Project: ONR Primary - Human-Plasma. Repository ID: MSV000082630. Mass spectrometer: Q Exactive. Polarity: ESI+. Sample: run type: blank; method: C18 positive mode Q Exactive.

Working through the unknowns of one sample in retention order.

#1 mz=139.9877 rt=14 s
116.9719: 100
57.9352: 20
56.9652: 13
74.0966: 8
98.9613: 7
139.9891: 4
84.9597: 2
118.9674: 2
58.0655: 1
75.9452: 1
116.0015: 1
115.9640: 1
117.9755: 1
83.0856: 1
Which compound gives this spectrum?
Likely inorganic or metal-containing ion. A better scan would help confirm this.

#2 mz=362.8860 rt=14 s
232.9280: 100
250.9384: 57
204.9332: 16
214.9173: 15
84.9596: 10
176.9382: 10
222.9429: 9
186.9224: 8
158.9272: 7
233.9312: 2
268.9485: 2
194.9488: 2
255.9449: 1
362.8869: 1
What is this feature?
Likely inorganic or metal-containing ion.

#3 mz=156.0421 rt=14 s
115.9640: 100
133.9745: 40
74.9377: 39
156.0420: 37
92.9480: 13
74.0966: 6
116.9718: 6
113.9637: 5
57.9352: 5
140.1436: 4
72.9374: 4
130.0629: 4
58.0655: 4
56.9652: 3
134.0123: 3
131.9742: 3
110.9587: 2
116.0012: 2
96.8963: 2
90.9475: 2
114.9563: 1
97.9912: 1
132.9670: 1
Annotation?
Likely inorganic or metal-containing ion.

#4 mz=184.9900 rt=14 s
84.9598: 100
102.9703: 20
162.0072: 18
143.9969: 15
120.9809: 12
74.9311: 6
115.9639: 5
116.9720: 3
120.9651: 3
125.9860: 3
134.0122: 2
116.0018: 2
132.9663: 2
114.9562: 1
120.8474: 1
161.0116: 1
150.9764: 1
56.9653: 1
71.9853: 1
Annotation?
Likely inorganic or metal-containing ion.

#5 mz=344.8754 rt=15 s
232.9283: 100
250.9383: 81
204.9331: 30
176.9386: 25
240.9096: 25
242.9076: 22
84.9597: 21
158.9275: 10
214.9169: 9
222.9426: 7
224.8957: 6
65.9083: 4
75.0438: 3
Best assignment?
Likely inorganic or metal-containing ion.

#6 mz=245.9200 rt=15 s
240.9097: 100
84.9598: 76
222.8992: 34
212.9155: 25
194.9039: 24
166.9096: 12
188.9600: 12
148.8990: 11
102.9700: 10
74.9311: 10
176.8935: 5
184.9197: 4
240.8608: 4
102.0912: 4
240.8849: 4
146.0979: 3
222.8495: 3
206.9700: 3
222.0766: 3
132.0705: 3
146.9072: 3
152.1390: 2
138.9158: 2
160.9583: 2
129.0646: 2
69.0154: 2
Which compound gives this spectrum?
Likely inorganic or metal-containing ion.

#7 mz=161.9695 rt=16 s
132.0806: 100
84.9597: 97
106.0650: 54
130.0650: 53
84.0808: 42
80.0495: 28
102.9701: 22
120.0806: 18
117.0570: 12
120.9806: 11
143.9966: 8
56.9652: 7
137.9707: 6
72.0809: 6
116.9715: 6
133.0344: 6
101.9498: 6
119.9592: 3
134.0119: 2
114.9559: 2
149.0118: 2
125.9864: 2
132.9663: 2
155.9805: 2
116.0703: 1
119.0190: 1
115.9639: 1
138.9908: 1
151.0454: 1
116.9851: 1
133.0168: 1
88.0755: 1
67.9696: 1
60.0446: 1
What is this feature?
Likely inorganic or metal-containing ion. A better scan would help confirm this.

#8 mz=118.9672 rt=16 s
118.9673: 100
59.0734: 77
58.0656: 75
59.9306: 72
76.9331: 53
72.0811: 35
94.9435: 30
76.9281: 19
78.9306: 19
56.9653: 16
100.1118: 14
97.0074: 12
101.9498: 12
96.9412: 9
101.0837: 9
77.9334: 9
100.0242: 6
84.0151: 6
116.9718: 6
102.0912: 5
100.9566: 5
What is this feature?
Likely inorganic or metal-containing ion.
